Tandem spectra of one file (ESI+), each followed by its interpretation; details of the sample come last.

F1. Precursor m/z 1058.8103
91.0544|65[C7H7+]  95.0858|76[C7H11+]  131.0854|53[C10H11+]  184.0734|265[C5H15NO4P+]  225.1482|67[C13H21O3+]  230.0568|44[C9H13NO4P+]  244.1666|44  252.1421|57  259.9588|55  260.1543|56  298.9403|57  310.3101|1000[C20H40NO+]  322.3646|46  330.3675|51  341.3043|62[C21H41O3+]  352.8644|55  431.3040|175[C26H41NO4+•]  432.3087|93[C26H42NO4+]  457.3698|64  464.0460|52  530.7206|49  535.0756|50  641.6633|59  651.5323|593  721.0826|54  742.0530|52
Interpretation: C63H113NO9P+; most likely C63H112NO9P as [M+H]+. No structure assigned. Likely class: Glycerophospholipids. RT 3928 s.
Chance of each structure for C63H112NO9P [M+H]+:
- 0.14 CCC=CCC=CCC=CCC=CCC=CCC=CCCC(=O)OC(COC(=O)CCCCCCCCCCCCCCCCC)COP(=O)(O)OCCNC(=O)CCCCCCCCCCCCCCCCC
- 0.07 CCC=CCC=CCC=CCC=CCC=CCC=CCCC(=O)OCC(COP(=O)(O)OCCNC(=O)CCCCCCCCCCCCCCCCC)OC(=O)CCCCCCCCCCCCCCCCC
- 0.04 CCC=CCC=CCC=CCC=CCC=CCC=CCCCCCCCCCCCCCCC(=O)OC(COC(=O)CCCCC)COP(=O)(O)OCCNC(=O)CCCCCCCCCCCCCCCCC
- 0.04 CCC=CCC=CCC=CCC=CCC=CCC=CCCCCCCCCCCCCCCC(=O)OCC(COP(=O)(O)OCCNC(=O)CCCCCCCCCCCCCCCCC)OC(=O)CCCCC
- 0.04 CCC=CCC=CCC=CCC=CCC=CCC=CCCCCCCCCCCCCC(=O)OCC(COP(=O)(O)OCCNC(=O)CCCCCCCCCCCCCCCCC)OC(=O)CCCCCCC
- 0.67 not listed

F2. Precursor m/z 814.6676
93.0697|25  95.0854|75[C7H11+]  97.1010|11  107.0858|30  109.1010|62[C8H13+]  120.9657|32  121.1012|40  123.1167|41[C9H15+ (piece *C=C(C)CCC=C(C)C)]  135.1171|24  137.1321|27  147.1158|15  149.1321|35  151.0746|17  154.0617|16  161.1333|13  163.1476|23  164.0076|33  169.0861|19  184.0730|196[C9H12O4+•]  197.0806|1000[C10H13O4+ (piece *Cc1c(C)c(O)c(OC)c(OC)c1O)]  207.9967|24  651.5324|14  673.5145|88  755.3471|13  756.3585|177  771.4913|13
Interpretation: [M+NH4]+ of C54H84O4, probably ubiquinol-9, COc1c(O)c(C)c(CC=C(C)CCC=C(C)CCC=C(C)CCC=C(C)CCC=C(C)CCC=C(C)CCC=C(C)CCC=C(C)CCC=C(C)C)c(O)c1OC. RT 3933 s.
Chance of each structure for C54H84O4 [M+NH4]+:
- 0.72 ubiquinol-9, COc1c(O)c(C)c(CC=C(C)CCC=C(C)CCC=C(C)CCC=C(C)CCC=C(C)CCC=C(C)CCC=C(C)CCC=C(C)CCC=C(C)C)c(O)c1OC
- 0.28 not listed

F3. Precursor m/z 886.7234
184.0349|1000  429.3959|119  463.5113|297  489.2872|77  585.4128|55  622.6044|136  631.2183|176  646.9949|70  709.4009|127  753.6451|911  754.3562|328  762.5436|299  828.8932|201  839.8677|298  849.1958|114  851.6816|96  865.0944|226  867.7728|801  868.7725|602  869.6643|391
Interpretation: Ion formula probably C51H101NO8P+. This scan alone may not settle the call. RT 3934 s.

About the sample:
Organism: Mus musculus
Mass spectrometer: LTQ Orbitrap Velos
Preparation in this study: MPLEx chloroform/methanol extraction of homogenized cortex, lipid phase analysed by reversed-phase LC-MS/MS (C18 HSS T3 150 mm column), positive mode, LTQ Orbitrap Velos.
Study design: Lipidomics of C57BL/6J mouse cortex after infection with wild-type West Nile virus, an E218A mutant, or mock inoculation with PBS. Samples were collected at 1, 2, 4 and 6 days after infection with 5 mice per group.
Method: LC-MS/MS lipidomics, positive mode, C18 150 mm
Material: brain cortex
Time: 6 days
Treatment: West Nile virus E218A mutant
Extract: MPLEx chloroform/methanol, lipid phase
Strain: C57BL/6J
Title: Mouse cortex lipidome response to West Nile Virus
